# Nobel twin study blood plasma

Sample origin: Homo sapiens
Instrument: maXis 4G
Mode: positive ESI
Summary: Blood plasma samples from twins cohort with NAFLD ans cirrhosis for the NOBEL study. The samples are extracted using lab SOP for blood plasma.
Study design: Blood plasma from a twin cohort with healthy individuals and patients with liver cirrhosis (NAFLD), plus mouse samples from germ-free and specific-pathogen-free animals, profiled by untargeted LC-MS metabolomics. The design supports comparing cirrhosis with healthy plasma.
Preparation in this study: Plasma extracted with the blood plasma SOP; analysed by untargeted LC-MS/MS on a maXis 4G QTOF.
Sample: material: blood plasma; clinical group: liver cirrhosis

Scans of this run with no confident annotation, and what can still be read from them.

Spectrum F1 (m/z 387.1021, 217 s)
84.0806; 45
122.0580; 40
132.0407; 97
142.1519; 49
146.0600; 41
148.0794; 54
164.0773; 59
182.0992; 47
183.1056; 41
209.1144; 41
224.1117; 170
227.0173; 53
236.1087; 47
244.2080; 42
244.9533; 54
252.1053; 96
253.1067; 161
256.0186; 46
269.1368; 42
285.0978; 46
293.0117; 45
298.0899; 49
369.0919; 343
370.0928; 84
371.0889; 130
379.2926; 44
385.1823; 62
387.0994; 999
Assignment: Neutral losses: H2O to 369.0919. Low-mass fragments fit 84.0806 C5H10N+.

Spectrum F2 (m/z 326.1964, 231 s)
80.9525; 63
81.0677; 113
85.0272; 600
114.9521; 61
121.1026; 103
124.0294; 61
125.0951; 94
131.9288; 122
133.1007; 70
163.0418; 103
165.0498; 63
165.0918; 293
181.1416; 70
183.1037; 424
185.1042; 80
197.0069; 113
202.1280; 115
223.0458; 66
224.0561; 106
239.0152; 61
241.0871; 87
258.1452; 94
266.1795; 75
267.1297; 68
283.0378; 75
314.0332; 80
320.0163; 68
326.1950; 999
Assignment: Tentative composition C17H28NO5+. This scan alone may not settle the call.

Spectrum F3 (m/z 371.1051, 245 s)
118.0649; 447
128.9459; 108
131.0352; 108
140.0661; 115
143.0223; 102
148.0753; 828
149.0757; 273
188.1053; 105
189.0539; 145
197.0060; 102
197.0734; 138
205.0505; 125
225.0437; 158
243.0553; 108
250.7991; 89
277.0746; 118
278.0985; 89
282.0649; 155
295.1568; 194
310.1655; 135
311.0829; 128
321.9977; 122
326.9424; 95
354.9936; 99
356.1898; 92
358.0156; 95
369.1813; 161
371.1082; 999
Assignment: Neutral losses: C2H4O2 to 311.0829. Low-mass fragments fit 118.0649 C8H8N+.

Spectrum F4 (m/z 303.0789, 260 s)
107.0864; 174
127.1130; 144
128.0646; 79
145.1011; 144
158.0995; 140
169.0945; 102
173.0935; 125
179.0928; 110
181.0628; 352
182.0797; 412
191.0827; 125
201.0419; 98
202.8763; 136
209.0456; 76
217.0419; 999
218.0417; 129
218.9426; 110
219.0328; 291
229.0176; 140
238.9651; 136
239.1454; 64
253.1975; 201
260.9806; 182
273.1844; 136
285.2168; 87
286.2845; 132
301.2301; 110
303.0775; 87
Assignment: Tentative composition C17H16ClO3+. This scan alone may not settle the call. Some main peaks are unassigned, so the spectrum may be mixed.

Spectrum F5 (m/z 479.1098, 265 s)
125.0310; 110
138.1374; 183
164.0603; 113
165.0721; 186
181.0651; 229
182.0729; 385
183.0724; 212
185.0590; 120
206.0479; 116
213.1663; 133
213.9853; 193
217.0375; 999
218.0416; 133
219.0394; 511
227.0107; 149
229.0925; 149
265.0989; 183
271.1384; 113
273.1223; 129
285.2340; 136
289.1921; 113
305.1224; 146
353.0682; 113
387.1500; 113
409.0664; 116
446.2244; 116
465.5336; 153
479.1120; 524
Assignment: No annotation.

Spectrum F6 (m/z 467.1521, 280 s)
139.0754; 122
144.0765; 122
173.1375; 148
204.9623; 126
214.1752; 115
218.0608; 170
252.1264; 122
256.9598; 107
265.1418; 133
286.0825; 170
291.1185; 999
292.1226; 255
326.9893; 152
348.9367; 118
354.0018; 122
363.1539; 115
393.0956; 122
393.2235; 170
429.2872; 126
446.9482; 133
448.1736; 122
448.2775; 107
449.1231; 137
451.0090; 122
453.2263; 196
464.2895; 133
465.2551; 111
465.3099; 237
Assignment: Neutral losses: C6H8O6 to 291.1185. Low-mass fragments fit 144.0765 C5H10N3O2+, 139.0754 C8H11O2+.

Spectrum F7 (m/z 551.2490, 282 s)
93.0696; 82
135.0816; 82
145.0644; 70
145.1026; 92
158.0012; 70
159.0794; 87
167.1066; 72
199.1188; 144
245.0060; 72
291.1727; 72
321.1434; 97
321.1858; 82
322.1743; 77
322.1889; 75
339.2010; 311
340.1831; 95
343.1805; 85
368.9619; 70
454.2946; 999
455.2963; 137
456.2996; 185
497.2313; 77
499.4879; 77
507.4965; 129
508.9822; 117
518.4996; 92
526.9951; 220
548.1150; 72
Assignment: Low-mass fragments fit 167.1066 C10H15O2+, 93.0696 C7H9+.

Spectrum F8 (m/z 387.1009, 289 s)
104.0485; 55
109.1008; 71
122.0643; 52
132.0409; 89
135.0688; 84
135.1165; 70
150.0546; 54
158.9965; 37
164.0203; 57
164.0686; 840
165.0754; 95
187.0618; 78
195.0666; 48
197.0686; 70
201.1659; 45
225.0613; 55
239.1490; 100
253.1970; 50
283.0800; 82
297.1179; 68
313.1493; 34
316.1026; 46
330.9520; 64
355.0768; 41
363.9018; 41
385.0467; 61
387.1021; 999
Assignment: Low-mass fragments fit 165.0754 C6H13O5+, 135.1165 C10H15+, 109.1008 C8H13+.

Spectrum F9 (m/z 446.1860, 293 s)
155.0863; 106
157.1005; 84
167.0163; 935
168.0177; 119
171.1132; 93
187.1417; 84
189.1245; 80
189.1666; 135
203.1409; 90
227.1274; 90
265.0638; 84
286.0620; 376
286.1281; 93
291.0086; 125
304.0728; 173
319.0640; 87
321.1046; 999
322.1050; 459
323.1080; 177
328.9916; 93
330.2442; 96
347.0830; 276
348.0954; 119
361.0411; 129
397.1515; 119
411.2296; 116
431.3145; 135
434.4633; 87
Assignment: Likely formula C21H27N5O4S ([M+H]+, ion C21H28N5O4S+).

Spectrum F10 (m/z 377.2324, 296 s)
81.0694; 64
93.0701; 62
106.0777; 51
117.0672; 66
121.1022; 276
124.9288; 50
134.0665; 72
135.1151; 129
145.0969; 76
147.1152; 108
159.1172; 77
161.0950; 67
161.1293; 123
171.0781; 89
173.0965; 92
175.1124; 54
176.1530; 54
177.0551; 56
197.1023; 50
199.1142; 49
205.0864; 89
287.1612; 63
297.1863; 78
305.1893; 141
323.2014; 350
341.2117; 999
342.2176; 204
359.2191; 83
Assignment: Neutral losses: 2 H2O to 341.2117. Likely formula C22H32O5 ([M+H]+, ion C22H33O5+).

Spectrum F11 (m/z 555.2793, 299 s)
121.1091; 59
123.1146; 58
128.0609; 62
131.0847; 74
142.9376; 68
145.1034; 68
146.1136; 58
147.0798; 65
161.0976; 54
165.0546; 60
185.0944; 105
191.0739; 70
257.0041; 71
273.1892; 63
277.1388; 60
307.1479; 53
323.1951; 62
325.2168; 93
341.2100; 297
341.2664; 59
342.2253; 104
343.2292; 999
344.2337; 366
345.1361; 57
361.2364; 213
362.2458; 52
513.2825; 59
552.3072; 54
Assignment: Low-mass fragments fit 131.0847 C10H11+.

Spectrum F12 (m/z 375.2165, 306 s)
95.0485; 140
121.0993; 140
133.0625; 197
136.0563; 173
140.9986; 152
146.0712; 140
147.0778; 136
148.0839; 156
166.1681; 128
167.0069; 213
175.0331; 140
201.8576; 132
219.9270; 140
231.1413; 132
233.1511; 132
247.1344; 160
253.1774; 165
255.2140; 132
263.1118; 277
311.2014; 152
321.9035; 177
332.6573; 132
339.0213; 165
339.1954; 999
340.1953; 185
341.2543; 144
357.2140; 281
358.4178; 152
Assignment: Neutral losses: 2 H2O to 339.1954. Ion formula C22H31O5+; adduct and structure open. Some main peaks are unassigned, so the spectrum may be mixed.

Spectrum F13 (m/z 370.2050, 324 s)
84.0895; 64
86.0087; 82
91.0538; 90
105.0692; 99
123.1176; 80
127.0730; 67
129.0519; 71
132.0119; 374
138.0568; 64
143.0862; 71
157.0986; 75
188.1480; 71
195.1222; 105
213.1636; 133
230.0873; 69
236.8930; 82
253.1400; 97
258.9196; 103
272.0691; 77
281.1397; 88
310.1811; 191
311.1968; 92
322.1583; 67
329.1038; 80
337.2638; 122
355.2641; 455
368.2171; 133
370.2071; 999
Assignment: Low-mass fragments fit 105.0692 C8H9+, 91.0538 C7H7+. Often a marker: 91.0538 (benzyl or tropylium); isomers are possible.

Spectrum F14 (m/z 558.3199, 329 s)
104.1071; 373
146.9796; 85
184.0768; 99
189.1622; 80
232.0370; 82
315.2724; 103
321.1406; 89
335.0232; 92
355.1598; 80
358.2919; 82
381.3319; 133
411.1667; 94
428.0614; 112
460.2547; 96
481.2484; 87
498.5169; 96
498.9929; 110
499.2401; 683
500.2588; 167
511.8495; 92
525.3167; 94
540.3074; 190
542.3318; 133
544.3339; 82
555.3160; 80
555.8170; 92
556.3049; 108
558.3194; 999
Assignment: Neutral losses: H2O to 540.3074. Ion formula C28H49NO8P+; adduct and structure open. This scan alone may not settle the call.

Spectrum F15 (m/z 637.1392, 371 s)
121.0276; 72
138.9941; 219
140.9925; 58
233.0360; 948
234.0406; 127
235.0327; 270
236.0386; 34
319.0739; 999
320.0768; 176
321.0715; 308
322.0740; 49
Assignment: Likely Fenofibric acid, CC(C)(Oc1ccc(C(=O)c2ccc(Cl)cc2)cc1)C(=O)O or a close isomer (C17H15ClO4, [2M+H]+). Another ion of the same compound would help confirm this.

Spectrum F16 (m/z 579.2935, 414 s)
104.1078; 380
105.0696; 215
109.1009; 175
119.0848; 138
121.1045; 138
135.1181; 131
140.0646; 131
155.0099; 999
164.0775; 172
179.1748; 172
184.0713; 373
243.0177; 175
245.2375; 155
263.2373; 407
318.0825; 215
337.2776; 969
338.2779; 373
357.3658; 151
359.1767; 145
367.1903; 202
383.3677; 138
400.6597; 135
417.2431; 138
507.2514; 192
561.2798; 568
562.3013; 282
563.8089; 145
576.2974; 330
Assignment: Low-mass fragments fit 119.0848 C9H11+, 109.1009 C8H13+, 105.0696 C8H9+.

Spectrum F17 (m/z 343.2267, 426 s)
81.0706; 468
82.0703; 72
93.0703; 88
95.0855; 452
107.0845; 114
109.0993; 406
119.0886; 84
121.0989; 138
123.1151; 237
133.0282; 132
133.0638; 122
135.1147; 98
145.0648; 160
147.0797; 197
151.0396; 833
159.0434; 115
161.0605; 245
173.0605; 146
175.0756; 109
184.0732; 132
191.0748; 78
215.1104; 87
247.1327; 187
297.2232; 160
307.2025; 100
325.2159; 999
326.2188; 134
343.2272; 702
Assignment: Neutral losses: H2O to 325.2159. Likely formula C22H32O4 ([M+H-H2O]+, ion C22H31O3+). This scan alone may not settle the call.
Ranked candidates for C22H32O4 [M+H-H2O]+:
- Iloprost, CC#CCC(C)C(O)C=CC1C(O)CC2CC(=CCCCC(=O)O)CC21: 0.26
- something else: 0.74

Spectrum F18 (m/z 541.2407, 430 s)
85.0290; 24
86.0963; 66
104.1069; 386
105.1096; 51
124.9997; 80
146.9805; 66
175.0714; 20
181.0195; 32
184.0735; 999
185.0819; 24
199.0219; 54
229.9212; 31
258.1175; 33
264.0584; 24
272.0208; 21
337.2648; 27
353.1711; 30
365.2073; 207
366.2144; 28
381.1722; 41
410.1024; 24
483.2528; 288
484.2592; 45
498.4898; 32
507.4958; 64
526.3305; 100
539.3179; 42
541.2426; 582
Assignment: Neutral losses: C6H8O6 to 365.2073. Low-mass fragments fit 104.1069 C5H14NO+, 86.0963 C5H12N+. Often a marker: 104.1069 (choline); isomers are possible.

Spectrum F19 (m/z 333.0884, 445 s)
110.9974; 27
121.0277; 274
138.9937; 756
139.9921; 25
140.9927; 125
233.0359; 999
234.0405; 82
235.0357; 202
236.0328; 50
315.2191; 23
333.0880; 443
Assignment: Likely formula C18H17ClO4 ([M+H]+, ion C18H18ClO4+). Class: Benzene and substituted derivatives.
Ranked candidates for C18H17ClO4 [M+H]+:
- methyl 2-[4-(4-chlorobenzoyl)phenoxy]-2-methylpropanoate, COC(=O)C(C)(C)Oc1ccc(C(=O)c2ccc(Cl)cc2)cc1: 0.23
- 2-[4-(4-chlorobenzoyl)phenoxy]-2-methylbutanoic acid, CCC(C)(Oc1ccc(C(=O)c2ccc(Cl)cc2)cc1)C(=O)O: 0.10
- 3-[4-(4-chlorobenzoyl)phenoxy]-2,2-dimethylpropanoic acid, CC(C)(COc1ccc(C(=O)c2ccc(Cl)cc2)cc1)C(=O)O: 0.04
- ethyl 2-[4-(4-chlorobenzoyl)phenoxy]propanoate, CCOC(=O)C(C)Oc1ccc(C(=O)c2ccc(Cl)cc2)cc1: 0.03
- something else: 0.60
